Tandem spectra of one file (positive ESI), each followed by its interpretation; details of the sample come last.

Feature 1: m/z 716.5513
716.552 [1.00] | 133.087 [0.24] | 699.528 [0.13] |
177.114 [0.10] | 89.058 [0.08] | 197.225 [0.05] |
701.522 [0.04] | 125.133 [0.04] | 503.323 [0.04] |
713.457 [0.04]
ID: Ion formula probably C36H78NO12+. Retention 7.5 min.

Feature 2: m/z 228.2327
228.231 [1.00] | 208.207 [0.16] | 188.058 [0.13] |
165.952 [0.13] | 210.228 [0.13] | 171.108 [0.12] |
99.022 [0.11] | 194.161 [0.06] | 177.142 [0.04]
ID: Ion formula probably C14H30NO+. A better scan would help confirm this. Retention 7.6 min.

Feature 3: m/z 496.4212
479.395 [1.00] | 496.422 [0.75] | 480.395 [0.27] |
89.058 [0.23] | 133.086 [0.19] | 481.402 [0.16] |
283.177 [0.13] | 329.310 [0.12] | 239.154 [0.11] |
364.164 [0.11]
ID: Tentatively 3,6,9,12,15,18-Hexaoxadotriacontan-1-ol, CCCCCCCCCCCCCCOCCOCCOCCOCCOCCOCCO or a related isomer (C26H54O7, [M+NH4]+). Retention 7.6 min.

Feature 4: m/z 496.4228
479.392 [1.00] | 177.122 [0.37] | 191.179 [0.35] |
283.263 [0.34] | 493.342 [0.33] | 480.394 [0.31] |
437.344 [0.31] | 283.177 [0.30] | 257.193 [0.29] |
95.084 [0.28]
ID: Ion formula probably C26H58NO7+. A better scan would help confirm this. Some main peaks are unassigned, so the spectrum may be mixed. Retention 7.6 min.

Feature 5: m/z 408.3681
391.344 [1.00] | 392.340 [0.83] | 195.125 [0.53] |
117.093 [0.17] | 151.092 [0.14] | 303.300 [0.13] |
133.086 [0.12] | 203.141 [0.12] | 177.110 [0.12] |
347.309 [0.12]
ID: Ion formula probably C22H50NO5+. Retention 7.7 min.

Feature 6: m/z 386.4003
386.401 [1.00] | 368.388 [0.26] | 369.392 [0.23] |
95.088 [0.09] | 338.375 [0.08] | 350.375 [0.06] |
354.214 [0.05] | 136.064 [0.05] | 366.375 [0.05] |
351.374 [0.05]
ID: Ion formula probably C24H52NO2+. Retention 7.8 min.

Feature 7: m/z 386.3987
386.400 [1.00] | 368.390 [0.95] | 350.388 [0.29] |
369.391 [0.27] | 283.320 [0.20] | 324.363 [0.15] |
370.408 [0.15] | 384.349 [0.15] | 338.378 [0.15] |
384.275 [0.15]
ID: Ion formula probably C24H52NO2+. Retention 7.8 min.

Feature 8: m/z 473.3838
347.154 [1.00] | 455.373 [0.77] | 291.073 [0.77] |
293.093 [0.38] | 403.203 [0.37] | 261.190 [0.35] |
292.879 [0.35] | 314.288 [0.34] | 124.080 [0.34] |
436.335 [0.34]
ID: Losses from the precursor: H2O to 455.373. Retention 8.2 min.

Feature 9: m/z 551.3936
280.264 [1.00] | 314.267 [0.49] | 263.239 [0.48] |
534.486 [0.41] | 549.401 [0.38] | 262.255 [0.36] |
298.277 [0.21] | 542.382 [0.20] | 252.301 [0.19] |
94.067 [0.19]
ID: Unassigned. Retention 9.0 min.

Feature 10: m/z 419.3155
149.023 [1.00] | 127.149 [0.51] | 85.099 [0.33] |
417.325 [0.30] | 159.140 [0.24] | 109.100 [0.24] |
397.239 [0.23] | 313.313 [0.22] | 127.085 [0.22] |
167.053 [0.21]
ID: Ion formula probably C26H43O4+. Some main peaks are unassigned, so the spectrum may be mixed. Retention 9.1 min.

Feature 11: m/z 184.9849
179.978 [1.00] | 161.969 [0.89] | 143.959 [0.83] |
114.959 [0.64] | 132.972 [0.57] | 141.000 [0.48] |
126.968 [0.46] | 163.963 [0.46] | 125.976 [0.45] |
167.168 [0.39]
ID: Reads as inorganic or metal-containing ion. Retention 9.2 min.

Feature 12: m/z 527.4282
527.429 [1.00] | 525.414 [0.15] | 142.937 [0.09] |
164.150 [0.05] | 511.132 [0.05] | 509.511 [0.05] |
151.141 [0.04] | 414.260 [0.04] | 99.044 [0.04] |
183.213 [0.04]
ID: By mass alone: 99.044 C5H7O2+. Retention 9.2 min.

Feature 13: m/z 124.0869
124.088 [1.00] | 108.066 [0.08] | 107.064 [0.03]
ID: Composition C6H10N3+; not identified further. A better scan would help confirm this. Retention 9.4 min.

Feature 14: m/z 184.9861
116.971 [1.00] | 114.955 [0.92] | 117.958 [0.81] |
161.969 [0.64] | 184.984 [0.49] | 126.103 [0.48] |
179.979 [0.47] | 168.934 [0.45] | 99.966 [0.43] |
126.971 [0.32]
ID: Reads as inorganic or metal-containing ion. Retention 9.4 min.

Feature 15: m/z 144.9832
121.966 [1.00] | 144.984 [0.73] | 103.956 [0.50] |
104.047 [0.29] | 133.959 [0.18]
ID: Reads as inorganic or metal-containing ion. A better scan would help confirm this. Retention 9.5 min.

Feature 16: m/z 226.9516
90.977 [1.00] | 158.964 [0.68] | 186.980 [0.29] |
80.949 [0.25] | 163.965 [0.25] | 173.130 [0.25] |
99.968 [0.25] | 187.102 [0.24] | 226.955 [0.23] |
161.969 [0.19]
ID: Reads as inorganic or metal-containing ion. Retention 9.5 min.

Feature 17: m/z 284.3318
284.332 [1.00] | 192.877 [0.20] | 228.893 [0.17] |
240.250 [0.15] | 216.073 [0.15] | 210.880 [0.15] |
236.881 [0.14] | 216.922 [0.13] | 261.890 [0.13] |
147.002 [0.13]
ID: Ion formula probably C19H42N+. This spectrum alone may not be enough to confirm it. Some main peaks are unassigned, so the spectrum may be mixed. Retention 9.6 min.

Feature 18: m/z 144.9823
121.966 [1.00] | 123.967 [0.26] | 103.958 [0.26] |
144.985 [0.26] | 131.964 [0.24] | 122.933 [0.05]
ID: Reads as inorganic or metal-containing ion. Retention 9.6 min.

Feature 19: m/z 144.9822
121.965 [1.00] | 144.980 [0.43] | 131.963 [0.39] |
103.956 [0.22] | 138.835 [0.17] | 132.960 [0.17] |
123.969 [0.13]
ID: Reads as inorganic or metal-containing ion. Retention 9.7 min.

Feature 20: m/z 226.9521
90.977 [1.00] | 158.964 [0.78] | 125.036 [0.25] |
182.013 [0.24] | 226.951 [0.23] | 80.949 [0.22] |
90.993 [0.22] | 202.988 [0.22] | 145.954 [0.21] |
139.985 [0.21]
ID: Reads as inorganic or metal-containing ion. Retention 9.7 min.

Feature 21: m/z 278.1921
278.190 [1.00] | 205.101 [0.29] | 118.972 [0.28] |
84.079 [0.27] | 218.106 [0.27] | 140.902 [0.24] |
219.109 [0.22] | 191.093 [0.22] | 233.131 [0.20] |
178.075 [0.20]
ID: Ion formula probably C20H24N+. A better scan would help confirm this. Some main peaks are unassigned, so the spectrum may be mixed. Retention 9.7 min.

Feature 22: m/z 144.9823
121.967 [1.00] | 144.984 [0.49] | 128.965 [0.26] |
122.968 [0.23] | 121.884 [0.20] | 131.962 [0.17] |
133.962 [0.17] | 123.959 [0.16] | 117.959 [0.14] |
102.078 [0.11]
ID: Reads as inorganic or metal-containing ion. Retention 9.7 min.

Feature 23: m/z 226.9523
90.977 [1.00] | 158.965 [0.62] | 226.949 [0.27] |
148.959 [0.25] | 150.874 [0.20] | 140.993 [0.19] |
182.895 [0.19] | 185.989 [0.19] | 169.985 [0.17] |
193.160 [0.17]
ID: Reads as inorganic or metal-containing ion. Retention 9.8 min.

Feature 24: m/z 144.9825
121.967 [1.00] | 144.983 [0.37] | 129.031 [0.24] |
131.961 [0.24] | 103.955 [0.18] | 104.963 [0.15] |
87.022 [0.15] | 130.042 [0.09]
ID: Likely iron adduct ion: FeC3H7NO2+. Retention 9.8 min.

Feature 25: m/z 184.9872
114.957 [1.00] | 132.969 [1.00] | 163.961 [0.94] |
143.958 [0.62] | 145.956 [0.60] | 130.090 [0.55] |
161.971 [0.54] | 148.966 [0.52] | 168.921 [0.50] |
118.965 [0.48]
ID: Reads as inorganic or metal-containing ion. Retention 9.9 min.

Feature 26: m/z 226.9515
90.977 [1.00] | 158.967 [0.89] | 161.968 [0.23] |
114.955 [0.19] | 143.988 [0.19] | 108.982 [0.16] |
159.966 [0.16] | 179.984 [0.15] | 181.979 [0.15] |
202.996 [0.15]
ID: Reads as inorganic or metal-containing ion. Retention 9.9 min.

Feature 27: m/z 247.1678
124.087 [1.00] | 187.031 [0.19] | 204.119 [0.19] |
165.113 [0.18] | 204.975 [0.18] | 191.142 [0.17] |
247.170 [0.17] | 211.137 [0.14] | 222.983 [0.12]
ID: Ion formula probably C12H19N6+. A better scan would help confirm this. Retention 9.9 min.
Annotated peaks: 124.087 C6H10N3+; 165.113 C8H13N4+ loss of C4H6N2; 191.142 C11H17N3+•

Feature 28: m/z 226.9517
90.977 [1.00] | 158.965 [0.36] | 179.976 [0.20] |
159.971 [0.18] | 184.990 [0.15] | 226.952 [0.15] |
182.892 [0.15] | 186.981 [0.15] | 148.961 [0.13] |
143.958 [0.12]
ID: Reads as inorganic or metal-containing ion. Retention 9.9 min.

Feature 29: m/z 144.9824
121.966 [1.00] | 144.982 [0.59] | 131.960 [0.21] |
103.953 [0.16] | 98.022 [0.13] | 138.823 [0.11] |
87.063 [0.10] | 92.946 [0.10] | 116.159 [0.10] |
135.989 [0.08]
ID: Likely iron adduct ion: FeC3H7NO2+. Retention 9.9 min.

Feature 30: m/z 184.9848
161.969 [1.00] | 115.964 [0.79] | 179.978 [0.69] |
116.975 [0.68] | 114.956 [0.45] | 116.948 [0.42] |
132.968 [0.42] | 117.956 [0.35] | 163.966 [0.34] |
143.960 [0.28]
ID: Reads as inorganic or metal-containing ion. Retention 9.9 min.

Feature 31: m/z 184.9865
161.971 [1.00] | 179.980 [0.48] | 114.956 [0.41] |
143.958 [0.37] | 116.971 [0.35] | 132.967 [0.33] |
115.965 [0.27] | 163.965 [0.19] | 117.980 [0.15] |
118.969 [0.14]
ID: Reads as inorganic or metal-containing ion. Retention 10.0 min.

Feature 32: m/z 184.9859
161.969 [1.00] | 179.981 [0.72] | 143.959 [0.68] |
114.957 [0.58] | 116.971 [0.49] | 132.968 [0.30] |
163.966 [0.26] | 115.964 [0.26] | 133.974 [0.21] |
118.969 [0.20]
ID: Reads as inorganic or metal-containing ion. Retention 10.0 min.

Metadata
Sample origin: Homo sapiens
MS platform: maXis
Material: skin swab
Clinical group: healthy
Extract: ethanol-water (1:1)
Method: C18 reverse phase, ESI positive, maXis
Title: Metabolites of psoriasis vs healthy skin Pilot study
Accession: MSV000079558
